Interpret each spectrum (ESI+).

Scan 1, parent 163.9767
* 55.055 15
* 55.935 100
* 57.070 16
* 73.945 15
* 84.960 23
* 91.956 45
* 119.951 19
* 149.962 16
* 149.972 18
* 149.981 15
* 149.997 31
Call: Likely inorganic or metal-containing ion. It comes off at 236 s. Collision energy 35.

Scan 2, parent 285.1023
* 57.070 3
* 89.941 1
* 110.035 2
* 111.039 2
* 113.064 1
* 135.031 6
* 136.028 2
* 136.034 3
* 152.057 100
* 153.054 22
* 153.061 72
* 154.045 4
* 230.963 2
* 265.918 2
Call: Ion C10H14N5O5+, likely [M+H]+ of C10H13N5O5; structure open. Likely class: Purine nucleosides. The selected precursor is its M+1 isotope peak. It comes off at 237 s. Collision energy 35.

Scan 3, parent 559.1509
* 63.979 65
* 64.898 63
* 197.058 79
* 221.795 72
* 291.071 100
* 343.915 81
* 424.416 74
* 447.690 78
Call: The ion is C20H24N8NaO10+. A better scan would help confirm this. Some main peaks are unassigned, so the spectrum may be mixed. It comes off at 237 s. Collision energy 35.

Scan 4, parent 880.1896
* 84.045 11 C4H6NO+
* 102.055 8 C4H8NO2+
* 126.055 15 C6H8NO2+
* 130.050 11 C5H8NO3+
* 138.056 100
* 144.066 22 C6H10NO3+
* 148.061 83 C5H10NO4+
* 168.066 19
* 186.077 19
* 291.120 60 C11H19N2O7+
* 301.141 29 C13H21N2O6+
* 329.136 74
* 413.418 7
* 458.181 7
* 476.189 57
* 621.837 7
* 655.799 7
* 691.904 7
Call: [M+H]+ of C28H43N5O23P2; a weak lead is UDP-N-acetylmuramoyl-alanyl-glutamate, CC(=O)NC1C(OP(=O)(O)OP(=O)(O)OCC2OC(n3ccc(=O)[nH]c3=O)C(O)C2O)OC(CO)C(O)C1OC(C)C(=O)NC(C)C(=O)NC(CCC(=O)O)C(=O)O or something close to it. Likely class: Saccharolipids. It comes off at 238 s. Collision energy 35.
Ranked candidates for C28H43N5O23P2 [M+H]+: UDP-N-acetylmuramoyl-alanyl-glutamate, CC(=O)NC1C(OP(=O)(O)OP(=O)(O)OCC2OC(n3ccc(=O)[nH]c3=O)C(O)C2O)OC(CO)C(O)C1OC(C)C(=O)NC(C)C(=O)NC(CCC(=O)O)C(=O)O 0.52 | something else 0.48

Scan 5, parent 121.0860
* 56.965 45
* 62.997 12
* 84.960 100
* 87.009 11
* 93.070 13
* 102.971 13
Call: Tentative composition C5H13O3+. This ion alone may not settle the call. Some main peaks are unassigned, so the spectrum may be mixed. The spectrum may be mixed. It comes off at 240 s. Collision energy 35.

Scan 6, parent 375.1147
* 57.034 2
* 73.047 2
* 85.029 2
* 97.029 2
* 110.035 62 C4H4N3O+
* 128.046 100 C4H6N3O2+
* 152.046 2
* 188.046 2
* 197.068 4
* 206.057 2
* 224.067 2
* 225.062 5
* 242.078 2
* 243.073 55 C8H11N4O5+ (piece *n1cnc(C(=O)NC(CC(=O)O)C(=O)O)c1N)
* 260.089 3
* 321.084 1
* 359.067 2
* 375.114 2 precursor
Call: Likely Nc1c(C(=O)NC(CC(=O)O)C(=O)O)ncn1C1OC(CO)C(O)C1O (C13H18N4O9, [M+H]+). Likely class: Purine nucleosides. It comes off at 243 s. Collision energy 35.
Ranked candidates for C13H18N4O9 [M+H]+: Nc1c(C(=O)NC(CC(=O)O)C(=O)O)ncn1C1OC(CO)C(O)C1O 0.74 | something else 0.26

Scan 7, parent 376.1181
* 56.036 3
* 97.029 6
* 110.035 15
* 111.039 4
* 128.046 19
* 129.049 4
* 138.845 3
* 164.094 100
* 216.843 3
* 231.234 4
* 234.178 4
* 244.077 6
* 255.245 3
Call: The ion is C13H19N4O9+. The selected precursor is its M+1 isotope peak. It comes off at 245 s. Collision energy 35.

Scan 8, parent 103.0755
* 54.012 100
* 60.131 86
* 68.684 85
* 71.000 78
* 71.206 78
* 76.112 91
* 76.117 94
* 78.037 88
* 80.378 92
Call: Ion C5H11O2+, likely [M+H]+ of C5H10O2; structure open. Some main peaks are unassigned, so the spectrum may be mixed. The spectrum may be mixed. It comes off at 247 s. Collision energy 35.

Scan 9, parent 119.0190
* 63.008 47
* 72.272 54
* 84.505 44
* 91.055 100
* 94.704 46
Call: Likely magnesium adduct ion: MgC2H7O4+. A better scan would help confirm this. It comes off at 248 s. Collision energy 35.

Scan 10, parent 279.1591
* 52.998 2
* 56.050 5
* 57.070 9 C4H9+
* 59.049 3
* 61.011 4
* 64.985 1
* 69.994 1
* 73.075 1
* 84.045 2
* 104.053 6
* 121.029 5 C7H5O2+
* 149.024 100 C8H5O3+
* 201.047 3
* 219.057 6
* 252.806 2
Call: [M+H]+ of C16H22O4; probably Dibutyl phthalate, CCCCOC(=O)c1ccccc1C(=O)OCCCC or a near isomer. Likely class: Benzene and substituted derivatives. A better scan would help confirm this. It comes off at 250 s. Collision energy 35.
Ranked candidates for C16H22O4 [M+H]+: Dibutyl phthalate, CCCCOC(=O)c1ccccc1C(=O)OCCCC 0.74 | Diisobutyl phthalate, CC(C)COC(=O)c1ccccc1C(=O)OCC(C)C 0.05 | something else 0.21

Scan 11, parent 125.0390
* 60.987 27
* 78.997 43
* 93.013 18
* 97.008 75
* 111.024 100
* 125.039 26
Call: Likely aluminium adduct ion: AlC2H10O4+. The spectrum may be mixed. It comes off at 250 s. Collision energy 35.

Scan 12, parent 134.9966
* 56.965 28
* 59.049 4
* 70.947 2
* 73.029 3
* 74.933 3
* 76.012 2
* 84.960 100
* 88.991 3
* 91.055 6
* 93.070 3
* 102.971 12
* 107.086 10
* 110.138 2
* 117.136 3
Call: Likely calcium adduct ion: CaC2H7O4+. The spectrum may be mixed. It comes off at 252 s. Collision energy 35.

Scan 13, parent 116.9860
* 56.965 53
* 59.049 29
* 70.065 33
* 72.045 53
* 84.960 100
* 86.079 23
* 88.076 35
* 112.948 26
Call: Likely inorganic or metal-containing ion. A better scan would help confirm this. It comes off at 253 s. Collision energy 35.

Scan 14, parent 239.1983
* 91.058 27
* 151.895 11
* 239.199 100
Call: Likely siloxane background ion. A better scan would help confirm this. It comes off at 255 s. Collision energy 35.

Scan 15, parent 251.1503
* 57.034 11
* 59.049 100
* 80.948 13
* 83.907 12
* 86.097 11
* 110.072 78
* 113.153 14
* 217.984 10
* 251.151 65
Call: Tentative formulas, best first: C12H19N4O2+ 0.70. Under C12H19N4O2+: fragment formulas: 110.072 C5H8N3+, 86.097 C5H12N+, 59.049 C3H7O+, 57.034 C3H5O+. It comes off at 255 s. Collision energy 35.

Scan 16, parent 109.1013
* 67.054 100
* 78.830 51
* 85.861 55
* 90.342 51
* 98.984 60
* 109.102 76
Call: The ion is C8H13+. A better scan would help confirm this. Some main peaks are unassigned, so the spectrum may be mixed. It comes off at 256 s. Collision energy 35.

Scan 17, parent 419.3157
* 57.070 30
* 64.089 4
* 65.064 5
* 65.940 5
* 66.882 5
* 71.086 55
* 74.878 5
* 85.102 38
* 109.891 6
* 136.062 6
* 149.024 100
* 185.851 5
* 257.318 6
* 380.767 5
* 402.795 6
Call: Tentative formulas, best first: C26H43O4+ 0.87. If right, neutral C26H42O4, [M+H]+. Under C26H43O4+: fragments: 149.024 C8H5O3+, 85.102 C6H13+, 71.086 C5H11+, 57.070 C4H9+. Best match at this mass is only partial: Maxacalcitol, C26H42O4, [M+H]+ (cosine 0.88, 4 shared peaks). It comes off at 257 s. Collision energy 35.

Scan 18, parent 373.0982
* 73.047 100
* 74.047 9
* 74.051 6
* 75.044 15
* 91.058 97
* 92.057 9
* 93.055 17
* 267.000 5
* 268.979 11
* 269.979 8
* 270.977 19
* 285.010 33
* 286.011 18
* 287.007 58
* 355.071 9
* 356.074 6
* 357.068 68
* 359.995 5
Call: Likely siloxane background ion. It comes off at 259 s. Collision energy 35.

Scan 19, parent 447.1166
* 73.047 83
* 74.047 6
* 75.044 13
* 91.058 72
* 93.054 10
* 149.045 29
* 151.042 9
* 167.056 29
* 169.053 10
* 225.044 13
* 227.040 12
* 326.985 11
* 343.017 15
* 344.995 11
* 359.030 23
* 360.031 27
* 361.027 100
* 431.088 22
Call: Small ions: 149.045 C5H9O5+, 75.044 C3H7O2+. It comes off at 260 s. Collision energy 35.

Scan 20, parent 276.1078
* 57.070 48 C4H9+
* 58.074 5
* 59.050 100 C3H7O+
* 60.053 6
* 71.086 36 C5H11+
* 72.089 5
* 84.045 5 C4H6NO+
* 85.102 29 C6H13+
* 86.105 5
* 96.045 13 C5H6NO+
* 97.029 4
* 98.060 8 C5H8NO+
* 117.091 6 C6H13O2+
* 126.055 16 C6H8NO2+
* 138.055 88 C7H8NO2+
* 144.066 16 C6H10NO3+
* 168.066 9 C8H10NO3+
* 186.077 5 C8H12NO4+
Call: Likely N-Acetylmuramic Acid, CC(=O)NC1C(O)OC(CO)C(O)C1OC(C)C(=O)O (C11H19NO8, [M+H-H2O]+). Likely class: Organooxygen compounds. It comes off at 265 s. Collision energy 35.
Ranked candidates: N-Acetylmuramic Acid, CC(=O)NC1C(O)OC(CO)C(O)C1OC(C)C(=O)O as [M+H-H2O]+ 0.86 | CC(=O)NC1C2COC(O2)C(O)C1OC(C)C(=O)O as [M+H]+ 0.03 | something else 0.11

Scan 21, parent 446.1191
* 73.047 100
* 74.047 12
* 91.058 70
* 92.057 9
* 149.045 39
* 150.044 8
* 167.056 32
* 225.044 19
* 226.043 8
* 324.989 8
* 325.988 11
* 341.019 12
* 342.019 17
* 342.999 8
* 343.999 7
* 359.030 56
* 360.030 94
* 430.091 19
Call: Likely siloxane background ion. It comes off at 266 s. Collision energy 35.

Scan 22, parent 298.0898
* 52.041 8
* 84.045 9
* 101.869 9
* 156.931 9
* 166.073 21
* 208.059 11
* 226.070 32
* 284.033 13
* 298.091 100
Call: Tentative composition C11H17NNaO7+. It comes off at 266 s. Collision energy 35.

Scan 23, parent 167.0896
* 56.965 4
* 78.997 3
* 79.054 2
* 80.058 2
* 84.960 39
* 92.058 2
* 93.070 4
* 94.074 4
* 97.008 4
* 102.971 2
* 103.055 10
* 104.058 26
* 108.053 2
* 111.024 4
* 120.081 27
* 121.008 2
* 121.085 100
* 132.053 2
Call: The ion is C9H12NO2+. The selected precursor is its M+1 isotope peak. It comes off at 269 s. Collision energy 35.

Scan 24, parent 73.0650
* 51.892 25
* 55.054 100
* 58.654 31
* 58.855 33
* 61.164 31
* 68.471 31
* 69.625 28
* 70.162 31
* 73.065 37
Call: The ion is C4H9O+. A better scan would help confirm this. Some main peaks are unassigned, so the spectrum may be mixed. It comes off at 272 s. Collision energy 35.

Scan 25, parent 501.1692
* 138.055 5 C7H8NO2+
* 208.059 2 C8H11NNaO4+
* 226.070 12 C8H13NNaO5+
* 235.098 2 C13H15O4+
* 261.819 1
* 297.841 2
* 298.091 11 C11H17NNaO7+
* 346.204 1
* 356.121 2 C12H22NO11+
* 398.678 2
* 421.436 2
* 429.150 18 C16H26N2NaO10+
* 498.946 2
* 501.171 100 precursor
Call: Likely (NAG)(anNAM)-None, CC(=O)NC1C(OC2C3COC(O3)C(NC(C)=O)C2OC(C)C(=O)O)OC(CO)C(O)C1O (C19H30N2O12, [M+Na]+). It comes off at 273 s. Collision energy 35.
Ranked candidates for C19H30N2O12 [M+Na]+: (NAG)(anNAM)-None, CC(=O)NC1C(OC2C3COC(O3)C(NC(C)=O)C2OC(C)C(=O)O)OC(CO)C(O)C1O 0.74 | something else 0.26

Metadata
Species: Vibrio cholerae
MS platform: Thermo Fusion Orbitrap
Material: bacterial cells
Strain: N16961 background
Method: rp pos
This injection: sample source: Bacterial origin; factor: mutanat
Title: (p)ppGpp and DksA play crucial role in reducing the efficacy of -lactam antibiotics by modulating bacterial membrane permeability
